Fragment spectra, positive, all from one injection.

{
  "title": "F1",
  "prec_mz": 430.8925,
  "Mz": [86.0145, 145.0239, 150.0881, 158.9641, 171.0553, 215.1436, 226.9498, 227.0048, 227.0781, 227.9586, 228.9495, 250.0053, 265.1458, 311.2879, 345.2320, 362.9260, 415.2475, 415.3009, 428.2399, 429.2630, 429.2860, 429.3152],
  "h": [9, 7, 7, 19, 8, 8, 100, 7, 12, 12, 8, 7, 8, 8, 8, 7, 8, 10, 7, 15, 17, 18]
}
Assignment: Likely inorganic or metal-containing ion. A better scan would help confirm this. Estimated probability 0.74. Retention 11.9 min.

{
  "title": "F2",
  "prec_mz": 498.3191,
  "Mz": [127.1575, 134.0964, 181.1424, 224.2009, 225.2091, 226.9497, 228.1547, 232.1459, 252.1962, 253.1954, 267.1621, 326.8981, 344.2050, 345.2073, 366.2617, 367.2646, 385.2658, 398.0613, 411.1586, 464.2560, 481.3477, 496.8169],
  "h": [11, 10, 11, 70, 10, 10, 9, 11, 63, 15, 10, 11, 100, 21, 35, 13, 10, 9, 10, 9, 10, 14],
  "assignment": ["", "C9H12N+", "", "C14H26NO+", "", "", "", "", "C15H26NO2+", "", "", "", "", "", "C21H36NO4+", "", "", "", "", "", "", ""]
}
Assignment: Tentative composition C23H49NO8P+. This spectrum alone may not be enough to confirm it. Estimated probability 0.57. Retention 7.4 min.

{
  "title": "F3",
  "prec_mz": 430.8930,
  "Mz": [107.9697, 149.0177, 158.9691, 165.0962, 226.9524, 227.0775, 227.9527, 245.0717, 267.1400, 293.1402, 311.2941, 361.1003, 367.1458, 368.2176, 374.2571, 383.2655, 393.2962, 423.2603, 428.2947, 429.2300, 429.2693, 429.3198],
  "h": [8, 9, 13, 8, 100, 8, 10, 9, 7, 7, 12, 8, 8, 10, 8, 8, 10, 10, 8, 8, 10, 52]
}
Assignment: Likely inorganic or metal-containing ion. A better scan would help confirm this. Estimated probability 0.70. Retention 11.4 min.

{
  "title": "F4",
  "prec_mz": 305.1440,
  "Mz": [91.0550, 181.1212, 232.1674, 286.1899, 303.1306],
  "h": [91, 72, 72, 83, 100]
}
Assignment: Tentative composition C21H22P+. Retention 9.3 min.

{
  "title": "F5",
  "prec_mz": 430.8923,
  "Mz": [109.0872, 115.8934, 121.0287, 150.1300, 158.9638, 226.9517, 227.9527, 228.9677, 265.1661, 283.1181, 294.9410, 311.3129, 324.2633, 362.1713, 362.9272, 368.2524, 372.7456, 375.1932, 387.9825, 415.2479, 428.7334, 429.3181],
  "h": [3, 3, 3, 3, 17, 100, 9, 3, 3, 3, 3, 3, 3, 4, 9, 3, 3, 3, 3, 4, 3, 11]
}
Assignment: Likely inorganic or metal-containing ion. A better scan would help confirm this. Estimated probability 0.50. Retention 12.5 min.

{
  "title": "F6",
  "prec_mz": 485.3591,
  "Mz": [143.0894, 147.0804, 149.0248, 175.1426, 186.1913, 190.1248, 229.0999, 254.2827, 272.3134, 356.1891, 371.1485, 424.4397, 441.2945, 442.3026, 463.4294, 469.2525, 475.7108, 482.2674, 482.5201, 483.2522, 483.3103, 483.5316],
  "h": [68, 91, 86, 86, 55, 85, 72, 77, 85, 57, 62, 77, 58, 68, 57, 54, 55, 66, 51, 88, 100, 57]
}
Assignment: Tentative composition C29H50NaO4+. Another ion of the same compound would help confirm this. Retention 9.2 min.

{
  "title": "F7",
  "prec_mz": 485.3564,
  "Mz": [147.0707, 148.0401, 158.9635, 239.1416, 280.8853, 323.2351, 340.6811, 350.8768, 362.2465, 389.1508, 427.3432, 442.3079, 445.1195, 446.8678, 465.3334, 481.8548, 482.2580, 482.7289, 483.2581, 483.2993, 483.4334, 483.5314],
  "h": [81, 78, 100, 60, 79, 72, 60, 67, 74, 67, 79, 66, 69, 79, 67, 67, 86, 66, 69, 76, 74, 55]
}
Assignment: Tentative composition C29H50NaO4+. Another ion of the same compound would help confirm this. Retention 9.2 min.

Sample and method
Species: Cyanobacteria
Instrument: maXis
Preparation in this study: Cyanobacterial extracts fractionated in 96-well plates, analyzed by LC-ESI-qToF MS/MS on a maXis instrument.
Method: LC-ESI-qToF MS/MS, maXis
Dataset: Cyanobacteria
Repository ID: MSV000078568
